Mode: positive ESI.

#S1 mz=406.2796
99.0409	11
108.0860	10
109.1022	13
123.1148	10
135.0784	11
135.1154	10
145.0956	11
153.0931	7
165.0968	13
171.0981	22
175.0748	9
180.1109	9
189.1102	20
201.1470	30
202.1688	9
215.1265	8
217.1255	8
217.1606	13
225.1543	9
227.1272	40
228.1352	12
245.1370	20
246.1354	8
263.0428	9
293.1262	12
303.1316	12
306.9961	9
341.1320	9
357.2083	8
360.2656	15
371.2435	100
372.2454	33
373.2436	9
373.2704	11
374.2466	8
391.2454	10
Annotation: The ion is C20H40NO7+. This scan alone may not settle the call. It comes off at 5.7 min.

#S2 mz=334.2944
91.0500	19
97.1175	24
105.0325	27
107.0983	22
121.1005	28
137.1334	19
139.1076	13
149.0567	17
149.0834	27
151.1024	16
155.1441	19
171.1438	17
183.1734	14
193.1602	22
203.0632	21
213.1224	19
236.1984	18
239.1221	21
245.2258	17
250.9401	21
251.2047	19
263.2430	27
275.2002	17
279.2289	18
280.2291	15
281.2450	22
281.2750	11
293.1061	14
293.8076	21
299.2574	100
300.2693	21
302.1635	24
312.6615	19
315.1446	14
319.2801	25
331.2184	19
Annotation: Neutral losses: H2O + NH3 to 299.2574. Low-mass fragments fit 121.1005 C9H13+. No formula scored well. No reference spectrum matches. It comes off at 5.8 min.

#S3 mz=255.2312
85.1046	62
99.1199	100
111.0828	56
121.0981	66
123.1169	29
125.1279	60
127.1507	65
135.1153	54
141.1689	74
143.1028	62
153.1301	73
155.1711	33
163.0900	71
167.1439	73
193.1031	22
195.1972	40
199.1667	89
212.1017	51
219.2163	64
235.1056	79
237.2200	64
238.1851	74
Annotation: Ion formula probably C16H31O2+. This scan alone may not settle the call. Much of the strong signal is not assigned to this ion. It comes off at 5.9 min.

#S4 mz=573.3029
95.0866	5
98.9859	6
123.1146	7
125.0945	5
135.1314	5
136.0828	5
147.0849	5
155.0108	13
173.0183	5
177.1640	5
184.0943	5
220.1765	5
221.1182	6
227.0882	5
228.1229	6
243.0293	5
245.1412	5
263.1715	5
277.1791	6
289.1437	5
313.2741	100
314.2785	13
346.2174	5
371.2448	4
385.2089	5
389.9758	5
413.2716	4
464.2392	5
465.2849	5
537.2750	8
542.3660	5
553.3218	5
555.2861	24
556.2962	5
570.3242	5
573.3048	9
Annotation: A weak lead: LPI 16:0, C25H49O12P, [M+H]+. Confidence 0.64. It comes off at 5.9 min.
Peak assignments: 155.0108: C3H8O5P+ | 177.1640: C13H21+ | 243.0293: C13H7O5+ | 277.1791: C17H25O3+ | 289.1437: C17H21O4+ | 313.2741: C19H37O3+ | 573.3048: precursor

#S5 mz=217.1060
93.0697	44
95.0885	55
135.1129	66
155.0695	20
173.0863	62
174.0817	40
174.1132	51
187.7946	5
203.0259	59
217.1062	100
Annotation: Low-mass fragments fit 135.1129 C5H15N2O2+, 93.0697 C7H9+. No formula scored well. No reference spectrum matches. It comes off at 5.9 min.

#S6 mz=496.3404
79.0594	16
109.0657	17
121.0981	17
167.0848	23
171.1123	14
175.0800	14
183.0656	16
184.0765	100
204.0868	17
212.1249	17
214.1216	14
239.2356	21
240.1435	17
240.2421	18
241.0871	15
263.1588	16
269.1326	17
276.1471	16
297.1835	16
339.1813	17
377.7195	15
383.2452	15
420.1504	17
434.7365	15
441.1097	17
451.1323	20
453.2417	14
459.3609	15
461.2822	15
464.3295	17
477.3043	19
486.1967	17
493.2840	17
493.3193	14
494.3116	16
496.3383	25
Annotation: Ion formula probably C24H51NO7P+. It comes off at 6.0 min.

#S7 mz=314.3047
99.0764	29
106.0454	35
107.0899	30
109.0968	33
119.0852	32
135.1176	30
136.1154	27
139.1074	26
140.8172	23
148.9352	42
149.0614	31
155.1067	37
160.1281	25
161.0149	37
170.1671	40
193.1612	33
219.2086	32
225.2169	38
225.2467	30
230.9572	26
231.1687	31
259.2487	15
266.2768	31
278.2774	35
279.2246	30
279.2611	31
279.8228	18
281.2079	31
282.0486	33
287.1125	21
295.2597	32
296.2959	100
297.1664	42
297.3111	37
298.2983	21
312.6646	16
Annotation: Ion formula probably C19H40NO2+. This scan alone may not settle the call. Much of the strong signal is not assigned to this ion. It comes off at 6.0 min.

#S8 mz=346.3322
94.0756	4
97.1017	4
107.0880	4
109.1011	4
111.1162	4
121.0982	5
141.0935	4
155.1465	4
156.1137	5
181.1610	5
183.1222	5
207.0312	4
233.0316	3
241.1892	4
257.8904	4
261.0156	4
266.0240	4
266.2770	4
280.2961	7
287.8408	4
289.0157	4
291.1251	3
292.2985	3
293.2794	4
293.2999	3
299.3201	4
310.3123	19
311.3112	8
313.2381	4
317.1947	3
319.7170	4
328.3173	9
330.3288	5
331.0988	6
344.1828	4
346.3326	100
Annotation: Ion formula probably C20H44NO3+. It comes off at 6.0 min.

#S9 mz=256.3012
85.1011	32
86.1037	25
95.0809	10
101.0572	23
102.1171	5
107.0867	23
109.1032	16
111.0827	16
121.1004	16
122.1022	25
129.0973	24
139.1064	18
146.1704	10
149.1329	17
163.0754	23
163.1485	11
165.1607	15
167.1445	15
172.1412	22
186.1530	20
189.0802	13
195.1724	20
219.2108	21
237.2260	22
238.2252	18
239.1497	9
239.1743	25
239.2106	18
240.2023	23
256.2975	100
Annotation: Low-mass fragments fit 85.1011 C6H13+. No formula scored well. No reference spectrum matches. It comes off at 6.1 min.

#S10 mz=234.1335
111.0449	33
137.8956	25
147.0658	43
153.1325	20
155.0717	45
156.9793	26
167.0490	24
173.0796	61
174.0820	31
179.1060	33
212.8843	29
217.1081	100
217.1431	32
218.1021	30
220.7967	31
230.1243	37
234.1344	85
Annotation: The ion is C10H20NO5+. It comes off at 6.1 min.

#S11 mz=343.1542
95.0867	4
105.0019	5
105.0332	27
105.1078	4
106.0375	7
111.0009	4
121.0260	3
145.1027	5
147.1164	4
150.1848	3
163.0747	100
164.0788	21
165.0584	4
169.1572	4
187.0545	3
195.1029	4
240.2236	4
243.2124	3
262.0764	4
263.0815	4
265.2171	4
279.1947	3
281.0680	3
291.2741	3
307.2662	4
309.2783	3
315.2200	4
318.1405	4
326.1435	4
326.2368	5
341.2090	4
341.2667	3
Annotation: [M+H]+ of C20H22O5; a weak lead is Di(propylene glycol) dibenzoate, CC(COCC(C)OC(=O)c1ccccc1)OC(=O)c1ccccc1 or something close to it. This scan alone may not settle the call. Confidence 0.69. It comes off at 6.2 min.
Chance of each structure for C20H22O5 [M+H]+: Di(propylene glycol) dibenzoate, CC(COCC(C)OC(=O)c1ccccc1)OC(=O)c1ccccc1, p=0.39 | 2-(2-benzoyloxypropoxy)propyl benzoate, CC(COC(=O)c1ccccc1)OCC(C)OC(=O)c1ccccc1, p=0.06 | 3-(3-benzoyloxypropoxy)propyl benzoate, O=C(OCCCOCCCOC(=O)c1ccccc1)c1ccccc1, p=0.05 | something else, p=0.50
Peak assignments: 105.0332: C7H5O+ | 163.0747: C10H11O2+ (C10H12O3 lost)

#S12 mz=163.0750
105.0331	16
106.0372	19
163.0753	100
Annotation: The ion is C10H11O2+. May be an in-source fragment. It comes off at 6.2 min.

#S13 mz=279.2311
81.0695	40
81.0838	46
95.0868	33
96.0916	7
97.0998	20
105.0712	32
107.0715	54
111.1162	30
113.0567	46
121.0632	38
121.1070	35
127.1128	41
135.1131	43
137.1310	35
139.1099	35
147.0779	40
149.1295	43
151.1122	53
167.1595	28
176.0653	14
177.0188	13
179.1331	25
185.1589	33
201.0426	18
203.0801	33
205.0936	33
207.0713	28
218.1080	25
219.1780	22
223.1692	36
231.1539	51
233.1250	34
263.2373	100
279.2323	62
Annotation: Ion formula probably C18H31O2+. This scan alone may not settle the call. Much of the strong signal is not assigned to this ion. It comes off at 6.2 min.

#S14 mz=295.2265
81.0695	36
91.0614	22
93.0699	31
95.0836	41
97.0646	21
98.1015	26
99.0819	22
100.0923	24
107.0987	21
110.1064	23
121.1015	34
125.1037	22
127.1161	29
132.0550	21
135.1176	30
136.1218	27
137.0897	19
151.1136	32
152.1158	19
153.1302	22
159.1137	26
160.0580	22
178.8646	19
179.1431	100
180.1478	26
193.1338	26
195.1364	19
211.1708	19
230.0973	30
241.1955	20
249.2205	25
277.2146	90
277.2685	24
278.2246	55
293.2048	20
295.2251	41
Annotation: The ion is C18H31O3+. It comes off at 6.3 min.

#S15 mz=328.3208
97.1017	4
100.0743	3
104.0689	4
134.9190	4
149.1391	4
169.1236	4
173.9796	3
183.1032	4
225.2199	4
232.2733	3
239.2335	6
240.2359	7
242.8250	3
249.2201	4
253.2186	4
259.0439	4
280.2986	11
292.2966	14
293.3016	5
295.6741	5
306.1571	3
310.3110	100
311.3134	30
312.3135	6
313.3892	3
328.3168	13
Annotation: Ion C20H42NO2+, likely [M+H]+ of C20H41NO2; structure open. Confidence 0.80. It comes off at 6.3 min.
Chance of each structure for C20H41NO2 [M+H]+: N,N-Dimethylsphingosine, CCCCCCCCCCCCCC=CC(O)C(CO)N(C)C, p=0.09 | 2-(methylamino)nonadec-4-ene-1,3-diol, CCCCCCCCCCCCCCC=CC(O)C(CO)NC, p=0.04 | something else, p=0.87
Peak assignments: 280.2986: C19H38N+ (CH4O2 lost) | 310.3110: C20H40NO+ (H2O lost)

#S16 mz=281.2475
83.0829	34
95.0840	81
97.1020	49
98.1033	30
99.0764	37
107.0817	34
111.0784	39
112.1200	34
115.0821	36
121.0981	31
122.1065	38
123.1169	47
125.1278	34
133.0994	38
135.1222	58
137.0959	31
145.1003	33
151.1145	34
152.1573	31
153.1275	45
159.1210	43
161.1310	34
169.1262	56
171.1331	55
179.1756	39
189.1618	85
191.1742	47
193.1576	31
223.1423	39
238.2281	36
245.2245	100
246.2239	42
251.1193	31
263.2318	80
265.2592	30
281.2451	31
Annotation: The ion is C18H33O2+. Much of the strong signal is not assigned to this ion. It comes off at 6.3 min.

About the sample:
Organism or sample type: Homo sapiens
MS platform: maXis
Study design: Skin swabs from a single volunteer were collected at psoriasis lesions and at nearby healthy skin to compare skin metabolites. The design is a pilot observational comparison of lesional versus healthy skin, with blanks and empty swabs.
Sample: extract: ethanol-water (1:1); material: skin swab; method: C18 reverse phase, ESI positive, maXis; clinical group: psoriasis
Study: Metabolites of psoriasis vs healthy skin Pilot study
